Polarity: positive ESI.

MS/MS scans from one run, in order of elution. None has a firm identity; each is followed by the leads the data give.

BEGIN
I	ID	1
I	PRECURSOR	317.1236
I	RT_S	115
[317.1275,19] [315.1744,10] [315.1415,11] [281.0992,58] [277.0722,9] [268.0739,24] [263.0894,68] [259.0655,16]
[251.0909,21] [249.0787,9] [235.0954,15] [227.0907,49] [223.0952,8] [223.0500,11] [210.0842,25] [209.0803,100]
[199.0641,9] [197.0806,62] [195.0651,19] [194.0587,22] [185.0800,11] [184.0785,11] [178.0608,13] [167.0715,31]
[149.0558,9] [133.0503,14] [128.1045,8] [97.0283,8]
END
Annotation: Composition C14H21O8+; not identified further. A better scan would help confirm this.

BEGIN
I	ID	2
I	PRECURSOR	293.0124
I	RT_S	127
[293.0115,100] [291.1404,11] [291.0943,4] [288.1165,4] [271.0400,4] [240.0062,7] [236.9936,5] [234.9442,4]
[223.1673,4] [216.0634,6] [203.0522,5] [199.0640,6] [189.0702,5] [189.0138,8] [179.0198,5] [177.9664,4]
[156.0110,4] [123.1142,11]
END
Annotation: Tentative composition C9H10N4NaO2S2+. This ion alone may not settle the call.

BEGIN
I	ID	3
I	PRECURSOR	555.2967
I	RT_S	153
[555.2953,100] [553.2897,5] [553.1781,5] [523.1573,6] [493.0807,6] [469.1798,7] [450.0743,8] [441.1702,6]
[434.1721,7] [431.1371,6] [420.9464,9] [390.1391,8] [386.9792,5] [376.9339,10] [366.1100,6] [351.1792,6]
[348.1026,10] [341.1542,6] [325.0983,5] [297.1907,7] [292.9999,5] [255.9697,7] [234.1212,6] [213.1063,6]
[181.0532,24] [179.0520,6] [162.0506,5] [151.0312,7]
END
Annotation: Tentative composition C23H48NaO13+. This ion alone may not settle the call.

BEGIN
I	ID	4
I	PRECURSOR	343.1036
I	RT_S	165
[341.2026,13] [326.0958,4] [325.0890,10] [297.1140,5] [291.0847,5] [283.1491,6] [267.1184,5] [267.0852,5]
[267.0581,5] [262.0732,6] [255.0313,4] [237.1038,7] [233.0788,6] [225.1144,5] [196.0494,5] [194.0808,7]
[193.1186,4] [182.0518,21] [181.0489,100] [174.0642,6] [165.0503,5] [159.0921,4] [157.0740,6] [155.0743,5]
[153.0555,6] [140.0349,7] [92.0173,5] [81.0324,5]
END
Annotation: C15H19O9+; most likely C15H18O9 as [M+H]+. No structure assigned. A better scan would help confirm this. Estimated probability 0.75.
Peak assignments: 81.0324 C5H5O+; 181.0489 C9H9O4+; 267.0852 C13H15O6+ (C2H4O3 lost)

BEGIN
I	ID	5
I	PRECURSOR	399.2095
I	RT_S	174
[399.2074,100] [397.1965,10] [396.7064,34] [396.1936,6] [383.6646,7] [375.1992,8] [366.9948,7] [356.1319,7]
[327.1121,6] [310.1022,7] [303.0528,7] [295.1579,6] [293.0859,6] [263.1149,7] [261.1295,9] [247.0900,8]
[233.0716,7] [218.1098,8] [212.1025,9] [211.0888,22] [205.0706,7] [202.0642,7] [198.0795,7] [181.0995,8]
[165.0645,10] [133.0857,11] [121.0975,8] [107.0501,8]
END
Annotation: Low-mass fragments fit 133.0857 C6H13O3+. Possible markers: 133.0857 (polyethylene glycol unit). No confident formula. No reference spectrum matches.

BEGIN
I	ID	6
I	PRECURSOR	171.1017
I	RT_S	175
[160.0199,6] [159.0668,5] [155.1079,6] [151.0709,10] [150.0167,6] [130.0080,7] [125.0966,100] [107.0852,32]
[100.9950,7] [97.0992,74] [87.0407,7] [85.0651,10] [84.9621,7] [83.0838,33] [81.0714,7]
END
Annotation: Composition C9H15O3+; not identified further. A better scan would help confirm this. Estimated probability 0.98.
Peak assignments: 85.0651 C5H9O+ (C4H6O2 lost); 107.0852 C8H11+ (CH2O2 + H2O lost); 125.0966 C8H13O+ (CH2O2 lost)

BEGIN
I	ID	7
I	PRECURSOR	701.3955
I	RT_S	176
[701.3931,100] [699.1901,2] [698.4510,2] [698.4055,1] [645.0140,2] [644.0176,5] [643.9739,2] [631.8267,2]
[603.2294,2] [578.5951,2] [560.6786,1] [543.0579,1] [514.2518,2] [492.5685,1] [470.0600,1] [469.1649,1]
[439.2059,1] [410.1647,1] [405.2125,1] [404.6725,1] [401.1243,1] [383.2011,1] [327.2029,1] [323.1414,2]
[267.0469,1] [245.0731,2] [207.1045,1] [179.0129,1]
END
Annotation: Tentative composition C30H62NaO16+. This ion alone may not settle the call.

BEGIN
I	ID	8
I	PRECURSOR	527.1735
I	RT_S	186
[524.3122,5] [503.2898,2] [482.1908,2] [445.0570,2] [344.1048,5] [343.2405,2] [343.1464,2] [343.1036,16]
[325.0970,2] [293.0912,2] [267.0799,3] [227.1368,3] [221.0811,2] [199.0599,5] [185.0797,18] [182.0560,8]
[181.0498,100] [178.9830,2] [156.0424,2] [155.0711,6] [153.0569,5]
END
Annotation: Composition C24H31O13+; not identified further. A better scan would help confirm this. Estimated probability 0.92.
Chance of each structure for C24H30O13 [M+H]+: COc1cc(C(=O)OCC2OC(Oc3cc(OC)c(OC)c(OC)c3)C(O)C(O)C2O)cc(OC)c1O 0.17; none of these 0.83
Peak assignments: 181.0498 C9H9O4+; 185.0797 C9H13O4+; 199.0599 C9H11O5+

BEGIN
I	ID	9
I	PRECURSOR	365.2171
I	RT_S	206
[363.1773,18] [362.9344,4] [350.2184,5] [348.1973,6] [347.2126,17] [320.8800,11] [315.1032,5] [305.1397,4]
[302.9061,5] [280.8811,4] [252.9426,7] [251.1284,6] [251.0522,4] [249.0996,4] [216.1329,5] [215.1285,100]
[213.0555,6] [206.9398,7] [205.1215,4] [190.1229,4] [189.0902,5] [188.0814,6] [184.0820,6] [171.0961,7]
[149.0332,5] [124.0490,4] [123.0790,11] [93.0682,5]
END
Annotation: Composition C17H33O8+; not identified further. A better scan would help confirm this.

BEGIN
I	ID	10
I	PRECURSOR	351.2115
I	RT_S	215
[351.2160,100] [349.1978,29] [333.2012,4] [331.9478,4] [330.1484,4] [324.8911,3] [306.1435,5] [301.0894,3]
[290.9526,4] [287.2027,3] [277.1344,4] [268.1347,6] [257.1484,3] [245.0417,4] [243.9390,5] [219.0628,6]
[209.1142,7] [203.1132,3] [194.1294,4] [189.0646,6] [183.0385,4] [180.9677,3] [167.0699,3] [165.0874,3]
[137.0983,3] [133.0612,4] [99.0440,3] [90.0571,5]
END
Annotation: Neutral losses: H2O to 333.2012. Low-mass fragments fit 99.0440 C5H7O2+. No confident formula. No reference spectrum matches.

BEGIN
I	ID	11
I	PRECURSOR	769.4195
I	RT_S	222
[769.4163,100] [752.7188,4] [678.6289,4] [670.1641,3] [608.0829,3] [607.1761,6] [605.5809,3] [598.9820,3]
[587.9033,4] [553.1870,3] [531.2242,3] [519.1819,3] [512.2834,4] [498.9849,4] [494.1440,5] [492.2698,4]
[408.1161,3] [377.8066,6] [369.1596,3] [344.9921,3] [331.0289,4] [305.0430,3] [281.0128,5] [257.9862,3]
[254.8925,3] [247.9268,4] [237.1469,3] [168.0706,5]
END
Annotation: Tentative composition C34H66NaO17+. This ion alone may not settle the call.

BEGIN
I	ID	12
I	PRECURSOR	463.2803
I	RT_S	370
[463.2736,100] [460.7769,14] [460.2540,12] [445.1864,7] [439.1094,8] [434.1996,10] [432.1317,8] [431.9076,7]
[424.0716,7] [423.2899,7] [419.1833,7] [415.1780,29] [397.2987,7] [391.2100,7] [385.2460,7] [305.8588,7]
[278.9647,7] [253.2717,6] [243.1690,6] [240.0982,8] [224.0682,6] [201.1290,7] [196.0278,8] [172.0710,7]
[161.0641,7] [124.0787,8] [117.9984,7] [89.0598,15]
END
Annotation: Low-mass fragments fit 172.0710 C6H10N3O3+, 89.0598 C4H9O2+. Possible markers: 89.0598 (polyethylene glycol unit). No confident formula. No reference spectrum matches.

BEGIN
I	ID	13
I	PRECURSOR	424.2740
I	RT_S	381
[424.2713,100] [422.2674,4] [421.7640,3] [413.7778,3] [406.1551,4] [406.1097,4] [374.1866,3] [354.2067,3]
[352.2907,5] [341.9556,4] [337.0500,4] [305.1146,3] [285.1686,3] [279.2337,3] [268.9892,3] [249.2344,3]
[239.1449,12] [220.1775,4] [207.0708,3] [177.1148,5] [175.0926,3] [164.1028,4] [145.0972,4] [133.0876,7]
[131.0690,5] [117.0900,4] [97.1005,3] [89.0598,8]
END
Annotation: Low-mass fragments fit 145.0972 C6H13N2O2+, 97.1005 C7H13+, 89.0598 C4H9O2+. Possible markers: 89.0598 (polyethylene glycol unit). No confident formula. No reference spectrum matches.

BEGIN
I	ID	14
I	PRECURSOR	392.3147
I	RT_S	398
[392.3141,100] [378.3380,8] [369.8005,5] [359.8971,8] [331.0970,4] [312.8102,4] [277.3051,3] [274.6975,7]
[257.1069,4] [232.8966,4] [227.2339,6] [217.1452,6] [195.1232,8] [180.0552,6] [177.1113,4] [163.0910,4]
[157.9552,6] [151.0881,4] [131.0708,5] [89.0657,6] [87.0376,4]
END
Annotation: Tentative composition C24H42NO3+. A better scan would help confirm this.

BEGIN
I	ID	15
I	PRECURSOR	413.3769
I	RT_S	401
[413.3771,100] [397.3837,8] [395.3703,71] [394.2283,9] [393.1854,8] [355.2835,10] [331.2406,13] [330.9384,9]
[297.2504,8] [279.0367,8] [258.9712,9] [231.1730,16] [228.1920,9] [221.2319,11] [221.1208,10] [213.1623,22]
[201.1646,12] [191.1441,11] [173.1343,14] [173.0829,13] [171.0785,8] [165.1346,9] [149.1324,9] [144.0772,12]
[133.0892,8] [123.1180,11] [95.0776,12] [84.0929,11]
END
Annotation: Tentative composition C29H49O+.

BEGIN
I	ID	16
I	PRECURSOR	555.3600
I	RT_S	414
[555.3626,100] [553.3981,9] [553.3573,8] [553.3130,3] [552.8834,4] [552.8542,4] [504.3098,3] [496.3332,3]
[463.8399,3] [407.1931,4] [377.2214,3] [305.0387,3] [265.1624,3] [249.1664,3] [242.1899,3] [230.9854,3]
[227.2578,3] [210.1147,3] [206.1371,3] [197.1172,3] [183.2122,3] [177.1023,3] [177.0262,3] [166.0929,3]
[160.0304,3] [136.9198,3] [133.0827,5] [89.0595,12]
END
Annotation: Low-mass fragments fit 89.0595 C4H9O2+. Possible markers: 89.0595 (polyethylene glycol unit). No confident formula. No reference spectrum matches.

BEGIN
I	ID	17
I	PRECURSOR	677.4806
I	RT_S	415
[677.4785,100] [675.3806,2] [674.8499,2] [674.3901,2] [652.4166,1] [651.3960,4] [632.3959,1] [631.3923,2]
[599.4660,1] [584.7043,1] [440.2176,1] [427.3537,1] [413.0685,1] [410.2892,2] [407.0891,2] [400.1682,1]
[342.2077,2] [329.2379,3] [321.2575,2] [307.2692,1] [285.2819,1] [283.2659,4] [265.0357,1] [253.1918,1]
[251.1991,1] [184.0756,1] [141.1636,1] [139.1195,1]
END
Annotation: Tentative composition C34H70NaO11+. This ion alone may not settle the call.

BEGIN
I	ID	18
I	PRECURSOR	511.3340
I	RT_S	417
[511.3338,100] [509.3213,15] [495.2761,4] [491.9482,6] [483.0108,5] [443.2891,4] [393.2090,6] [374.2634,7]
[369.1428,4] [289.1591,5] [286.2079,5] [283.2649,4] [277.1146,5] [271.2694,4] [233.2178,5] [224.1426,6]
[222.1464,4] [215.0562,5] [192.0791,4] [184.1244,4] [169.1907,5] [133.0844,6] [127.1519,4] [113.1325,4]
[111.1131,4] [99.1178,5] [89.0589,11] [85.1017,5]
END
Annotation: Low-mass fragments fit 113.1325 C8H17+, 89.0589 C4H9O2+, 85.1017 C6H13+. Possible markers: 89.0589 (polyethylene glycol unit). No confident formula. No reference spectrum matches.

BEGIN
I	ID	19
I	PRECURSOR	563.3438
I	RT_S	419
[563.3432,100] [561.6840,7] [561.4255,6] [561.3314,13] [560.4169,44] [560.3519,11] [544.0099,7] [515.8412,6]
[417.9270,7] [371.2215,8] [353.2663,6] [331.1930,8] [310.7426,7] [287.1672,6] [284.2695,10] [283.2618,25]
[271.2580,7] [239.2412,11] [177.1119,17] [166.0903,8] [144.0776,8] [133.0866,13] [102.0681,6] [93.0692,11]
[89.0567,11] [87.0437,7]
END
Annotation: Low-mass fragments fit 93.0692 C7H9+, 87.0437 C4H7O2+. No confident formula. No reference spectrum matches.
